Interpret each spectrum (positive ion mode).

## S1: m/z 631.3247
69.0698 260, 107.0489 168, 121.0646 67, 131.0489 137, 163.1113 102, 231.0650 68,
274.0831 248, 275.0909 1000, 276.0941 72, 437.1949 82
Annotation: Ranked ion formulas (unconfirmed): C38H47O8+ 0.56; C30H51N2O10S+ 0.14. The first would be C38H46O8 as [M+H]+. Assuming C38H47O8+: main product ions: 437.1949 C26H29O6+, 275.0909 C15H15O5+, 231.0650 C13H11O4+, 163.1113 C11H15O+, 131.0489 C9H7O+, 121.0646 C8H9O+, 107.0489 C7H7O+, 69.0698 C5H9+. Eluted at 8.3 min.

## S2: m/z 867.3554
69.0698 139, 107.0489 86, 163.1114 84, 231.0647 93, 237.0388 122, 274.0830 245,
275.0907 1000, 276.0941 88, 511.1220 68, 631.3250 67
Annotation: Small ions: 163.1114 C11H15O+, 107.0489 C7H7O+, 69.0698 C5H9+. Eluted at 8.0 min.

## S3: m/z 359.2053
69.0335 69 C4H5O+, 71.0855 778 C5H11+, 81.0334 84 C5H5O+, 97.0283 93 C5H5O2+, 99.0803 1000 C6H11O+, 109.0282 81 C6H5O2+,
127.0387 214 C6H7O3+, 214.1071 82, 243.1219 54 C12H19O5+, 272.0803 60
Annotation: Composition C18H31O7+; not identified further. This scan alone may not settle the call. Confidence 0.95. Eluted at 7.9 min.

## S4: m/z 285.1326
71.0855 929 C5H11+, 81.0334 151 C5H5O+, 81.0699 46 C6H9+, 99.0803 1000 C6H11O+, 109.0282 152 C6H5O2+, 127.0387 118 C6H7O3+,
213.0541 63, 241.0490 75, 257.0803 43, 285.1320 165 C14H21O6+ (precursor)
Annotation: Best ion formula, uncertain: C14H21O6+. Confidence 0.82. Eluted at 7.9 min.
Candidates for C14H20O6 [M+H]+, with the chance of each: CC(=O)OC1COC2C1OC1OC3(CCCCC3)OC12 0.13 | not listed 0.87

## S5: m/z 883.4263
71.0854 442 C5H11+, 81.0334 76 C5H5O+, 97.0283 79 C5H5O2+, 99.0803 511 C6H11O+, 109.0282 131 C6H5O2+, 127.0387 154 C6H7O3+,
665.3121 59 C32H50NaO13+, 725.3328 203 C34H54NaO15+, 823.4059 67 C40H64NaO16+ loss of C2H4O2, 883.4268 1000 C42H68NaO18+ (precursor)
Annotation: Best ion formula, uncertain: C42H68NaO18+. This scan alone may not settle the call. Confidence 0.72. Eluted at 8.1 min.

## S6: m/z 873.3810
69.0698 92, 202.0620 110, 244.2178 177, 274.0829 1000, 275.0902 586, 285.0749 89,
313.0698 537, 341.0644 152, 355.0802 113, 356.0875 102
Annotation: Small ions: 69.0698 C5H9+. Eluted at 7.8 min.

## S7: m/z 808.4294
71.0491 108 C4H7O+, 71.0854 466 C5H11+, 81.0334 53 C5H5O+, 97.0283 42 C5H5O2+, 99.0802 1000 C6H11O+, 100.0835 42,
109.0282 211 C6H5O2+, 127.0387 236 C6H7O3+, 257.1015 33, 285.1327 198 C14H21O6+
Annotation: Likely formula C38H62O17 ([M+NH4]+, ion C38H66NO17+). Confidence 0.78. Eluted at 7.8 min.

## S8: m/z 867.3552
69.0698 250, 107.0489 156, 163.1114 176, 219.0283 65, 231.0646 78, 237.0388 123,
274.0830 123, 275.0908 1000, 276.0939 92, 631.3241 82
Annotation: Small ions: 163.1114 C11H15O+, 107.0489 C7H7O+, 69.0698 C5H9+. Eluted at 7.8 min.

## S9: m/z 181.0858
93.0697 169 C7H9+ loss of C3H4O3, 95.0490 277 C6H7O+ loss of C4H6O2, 107.0854 139 C8H11+ loss of C2H2O3, 116.9717 693, 120.0442 185, 135.0803 153 C9H11O+ loss of CH2O2,
139.0388 335 C7H7O3+ loss of C3H6, 139.9877 712, 163.0750 337 C10H11O2+ loss of H2O, 181.0855 1000 C10H13O3+ (precursor)
Annotation: Composition C10H13O3+; not identified further. Confidence 1.00. Eluted at 7.9 min.

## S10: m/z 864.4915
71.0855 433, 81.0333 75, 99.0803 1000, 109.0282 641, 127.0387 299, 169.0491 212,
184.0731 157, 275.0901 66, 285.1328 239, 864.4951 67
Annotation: Small ions: 169.0491 C8H9O4+, 127.0387 C6H7O3+, 109.0282 C6H5O2+, 99.0803 C6H11O+, 81.0333 C5H5O+, 71.0855 C5H11+. Eluted at 8.3 min.

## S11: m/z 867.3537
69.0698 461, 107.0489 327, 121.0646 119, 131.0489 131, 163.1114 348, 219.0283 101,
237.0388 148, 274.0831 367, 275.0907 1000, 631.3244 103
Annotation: Small ions: 163.1114 C11H15O+, 121.0646 C8H9O+, 107.0489 C7H7O+, 69.0698 C5H9+. Eluted at 8.1 min.

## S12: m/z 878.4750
71.0854 474 C5H11+, 85.0282 1000 C4H5O2+, 97.0282 89 C5H5O2+, 99.0802 989 C6H11O+, 109.0282 227 C6H5O2+, 127.0387 477 C6H7O3+,
211.0597 218 C10H11O5+, 243.1222 144 C12H19O5+, 285.1328 71 C14H21O6+, 341.1949 83 C18H29O6+
Annotation: Best ion formula, uncertain: C42H72NO18+. Another ion of the same compound would help confirm this. Confidence 0.74. Eluted at 8.0 min.

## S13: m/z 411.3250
57.0701 200 C4H9+, 69.0698 1000 C5H9+, 83.0853 321 C6H11+, 109.1010 169 C8H13+, 182.1172 456, 214.1070 713,
269.1891 177 C19H25O+, 393.3148 410 C28H41O+ loss of H2O, 394.2756 189, 411.3264 582 C28H43O2+ (precursor)
Annotation: Composition C28H43O2+; not identified further. This scan alone may not settle the call. Confidence 0.91. Eluted at 7.8 min.

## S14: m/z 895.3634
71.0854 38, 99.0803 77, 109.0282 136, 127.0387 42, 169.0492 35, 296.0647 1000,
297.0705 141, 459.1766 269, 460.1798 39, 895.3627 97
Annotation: Small ions: 109.0282 C6H5O2+, 99.0803 C6H11O+. Eluted at 8.2 min.

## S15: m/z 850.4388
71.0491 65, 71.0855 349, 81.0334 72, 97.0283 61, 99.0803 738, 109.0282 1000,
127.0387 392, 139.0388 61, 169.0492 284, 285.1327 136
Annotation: Small ions: 169.0492 C8H9O4+, 139.0388 C7H7O3+, 127.0387 C6H7O3+, 109.0282 C6H5O2+, 99.0803 C6H11O+, 97.0283 C5H5O2+, 81.0334 C5H5O+, 71.0855 C5H11+, 71.0491 C4H7O+. Eluted at 8.2 min.

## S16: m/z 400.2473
71.0854 778 C5H11+, 99.0803 998 C6H11O+, 105.0697 221 C8H9+, 107.0853 199 C8H11+, 127.0387 397 C6H7O3+, 145.1009 286 C11H13+,
196.0965 412 C10H14NO3+, 201.1634 1000 C15H21+, 382.2366 197 C24H32NO3+ loss of H2O, 400.2470 417 C24H34NO4+ (precursor)
Annotation: Likely formula C24H33NO4 ([M+H]+, ion C24H34NO4+). Confidence 0.89. Eluted at 8.2 min.
Candidates for C24H33NO4 [M+H]+, with the chance of each: CC=CC=CC1C=CC2CC(C)CCC2C1(C)C(=O)C1C(=O)NC(C(C)O)C1=O 0.29 | CC=CC=CC1C=CC2CC(C)CCC2C1(C)C(O)=C1C(=O)C(CO)N(C)C1=O 0.20 | not listed 0.51

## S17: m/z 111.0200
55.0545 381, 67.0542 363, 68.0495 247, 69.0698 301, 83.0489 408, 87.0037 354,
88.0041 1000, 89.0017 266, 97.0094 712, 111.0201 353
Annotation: No confident match or formula. Eluted at 8.3 min.

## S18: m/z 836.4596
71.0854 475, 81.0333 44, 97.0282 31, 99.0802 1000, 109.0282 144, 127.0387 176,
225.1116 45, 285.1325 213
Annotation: Small ions: 127.0387 C6H7O3+, 109.0282 C6H5O2+, 99.0802 C6H11O+, 71.0854 C5H11+. Eluted at 8.2 min.

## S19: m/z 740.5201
67.0542 54 C5H7+, 69.0699 41 C5H9+, 81.0698 74 C6H9+, 95.0854 68 C7H11+, 109.1010 34, 306.2784 1000 C20H36NO+,
307.2818 141, 337.2729 285 C21H37O3+, 338.2764 42, 599.5022 57 C39H67O4+
Annotation: Likely formula C41H74NO8P ([M+H]+, ion C41H75NO8P+). Class: Glycerophospholipids. Confidence 0.98. Eluted at 8.2 min.
Candidates for C41H74NO8P [M+H]+, with the chance of each: LNAPE 18:2/N-18:2, CCCCCC=CCC=CCCCCCCCC(=O)NCCOP(=O)(O)OCC(O)COC(=O)CCCCCCCC=CCC=CCCCCC 0.30 | not listed 0.70

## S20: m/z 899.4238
71.0855 263 C5H11+, 99.0803 314 C6H11O+, 109.0282 289 C6H5O2+, 127.0388 157 C6H7O3+, 275.0909 266 C15H15O5+, 296.0648 370 C15H13NaO5+•,
297.0689 218, 298.0710 96, 767.3430 102 C36H56NaO16+, 899.4205 1000 C42H68NaO19+ (precursor)
Annotation: Best ion formula, uncertain: C42H68NaO19+. Confidence 0.56. Eluted at 7.8 min.

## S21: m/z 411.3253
57.0701 180 C4H9+, 69.0698 840 C5H9+, 83.0853 292 C6H11+, 95.0853 209 C7H11+, 182.1172 641, 213.1634 196 C16H21+,
214.1069 1000, 393.3151 200 C28H41O+ loss of H2O, 394.2735 263, 411.3250 374 C28H43O2+ (precursor)
Annotation: Likely formula C28H42O2 ([M+H]+, ion C28H43O2+). This scan alone may not settle the call. Confidence 0.82. Eluted at 8.2 min.
Candidates, with the chance of each: CC(C)C(C)C=CC(C)C1CCC2C3=C(CCC21C)C1(C)CCC(O)CC1=CC3=O as [M+H]+ 0.29 | Ergosterol peroxide, CC(C)C(C)C=CC(C)C1CCC2C1(C)CCC1C23C=CC2(CC(O)CCC12C)OO3 as [M+H-H2O]+ 0.04 | not listed 0.67

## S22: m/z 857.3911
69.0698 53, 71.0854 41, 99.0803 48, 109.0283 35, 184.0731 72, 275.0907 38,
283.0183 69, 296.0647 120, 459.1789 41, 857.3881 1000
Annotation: Small ions: 109.0283 C6H5O2+, 99.0803 C6H11O+, 71.0854 C5H11+, 69.0698 C5H9+. Eluted at 8.3 min.

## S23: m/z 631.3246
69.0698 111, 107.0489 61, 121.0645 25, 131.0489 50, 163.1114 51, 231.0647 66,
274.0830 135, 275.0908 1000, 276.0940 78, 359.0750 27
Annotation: Ranked ion formulas (unconfirmed): C38H47O8+ 0.58. The first would be C38H46O8 as [M+H]+. Assuming C38H47O8+: peaks explained: 275.0908 C15H15O5+, 231.0647 C13H11O4+, 163.1114 C11H15O+, 131.0489 C9H7O+, 107.0489 C7H7O+, 69.0698 C5H9+. Eluted at 8.1 min.

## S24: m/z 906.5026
69.0699 160 C5H9+, 71.0855 411 C5H11+, 99.0803 1000 C6H11O+, 109.0283 390 C6H5O2+, 127.0388 330 C6H7O3+, 141.0908 353 C8H13O2+,
275.0906 425 C15H15O5+, 285.1328 398 C14H21O6+, 439.2110 270 C26H31O6+, 906.5040 192 C44H76NO18+ (precursor)
Annotation: Best ion formula, uncertain: C44H76NO18+. Confidence 0.56. Eluted at 8.3 min.

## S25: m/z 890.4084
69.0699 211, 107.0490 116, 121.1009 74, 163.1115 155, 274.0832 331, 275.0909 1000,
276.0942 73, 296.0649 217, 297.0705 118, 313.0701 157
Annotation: Small ions: 163.1115 C11H15O+, 107.0490 C7H7O+, 69.0699 C5H9+. Eluted at 7.8 min.

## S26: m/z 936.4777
71.0855 113 C5H11+, 81.0334 61 C5H5O+, 97.0282 60 C5H5O2+, 97.0646 60 C6H9O+, 99.0802 265 C6H11O+, 109.0282 1000 C6H5O2+,
127.0387 266 C6H7O3+, 139.0387 65 C7H7O3+, 169.0491 266 C8H9O4+, 296.0647 70
Annotation: Best ion formula, uncertain: C44H74NO20+. Confidence 0.70. Eluted at 8.2 min.

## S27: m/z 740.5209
67.0542 40, 69.0698 32, 81.0698 58 C6H9+, 83.0854 27, 95.0854 51 C7H11+, 109.1010 26,
306.2785 1000 C20H36NO+, 307.2818 139, 337.2729 232 C21H37O3+, 338.2766 35
Annotation: Likely formula C41H74NO8P ([M+H]+, ion C41H75NO8P+). Class: Glycerophospholipids. Confidence 0.96. Eluted at 7.8 min.
Candidates for C41H74NO8P [M+H]+, with the chance of each: LNAPE 18:2/N-18:2, CCCCCC=CCC=CCCCCCCCC(=O)NCCOP(=O)(O)OCC(O)COC(=O)CCCCCCCC=CCC=CCCCCC 0.30 | not listed 0.70

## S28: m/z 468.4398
62.0601 181 C2H8NO+, 85.0646 72 C5H9O+, 102.0911 176 C5H12NO+, 123.1166 44 C9H15+, 311.2936 427 C20H39O2+, 312.2970 46,
328.3201 104 C20H42NO2+, 368.3512 677 C23H46NO2+, 369.3544 84, 468.4399 1000 C29H58NO3+ (precursor)
Annotation: Likely CCCCCCCCCCCCCCCCCC(=O)OCCN1C(C)(C)CC(O)CC1(C)C or a close isomer (C29H57NO3, [M+H]+). Class: Fatty Acyls. Confidence 0.72. Eluted at 8.1 min.
Candidates for C29H57NO3 [M+H]+, with the chance of each: CCCCCCCCCCCCCCCCCC(=O)OCCN1C(C)(C)CC(O)CC1(C)C 0.72 | not listed 0.28

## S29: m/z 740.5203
67.0542 92 C5H7+, 69.0698 55 C5H9+, 81.0698 130 C6H9+, 95.0854 108 C7H11+, 109.1010 51 C8H13+, 306.2784 1000 C20H36NO+,
307.2817 137, 337.2729 296 C21H37O3+, 338.2764 42, 599.5023 138 C39H67O4+
Annotation: [M+H]+ of C41H74NO8P; a weak lead is LNAPE 18:2/N-18:2, CCCCCC=CCC=CCCCCCCCC(=O)NCCOP(=O)(O)OCC(O)COC(=O)CCCCCCCC=CCC=CCCCCC or something close to it. Class: Glycerophospholipids. Confidence 0.62. Eluted at 8.4 min.
Candidates for C41H74NO8P [M+H]+, with the chance of each: LNAPE 18:2/N-18:2, CCCCCC=CCC=CCCCCCCCC(=O)NCCOP(=O)(O)OCC(O)COC(=O)CCCCCCCC=CCC=CCCCCC 0.62 | not listed 0.38

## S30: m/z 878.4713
71.0855 449 C5H11+, 81.0334 70 C5H5O+, 97.0283 42 C5H5O2+, 99.0802 1000 C6H11O+, 109.0282 245 C6H5O2+, 127.0387 234 C6H7O3+,
141.0907 285 C8H13O2+, 159.1012 44 C8H15O3+, 225.1117 41 C12H17O4+, 285.1327 320 C14H21O6+
Annotation: Best ion formula, uncertain: C42H72NO18+. Confidence 0.57. Eluted at 8.4 min.

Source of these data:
Species: Alternaria
MS platform: Q Exactive
Preparation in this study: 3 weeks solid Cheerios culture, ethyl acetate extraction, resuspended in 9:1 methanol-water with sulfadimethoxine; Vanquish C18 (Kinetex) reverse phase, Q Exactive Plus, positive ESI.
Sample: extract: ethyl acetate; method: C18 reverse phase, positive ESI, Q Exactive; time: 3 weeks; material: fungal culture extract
Dataset: Chemical and Genetic Fungal Diversity
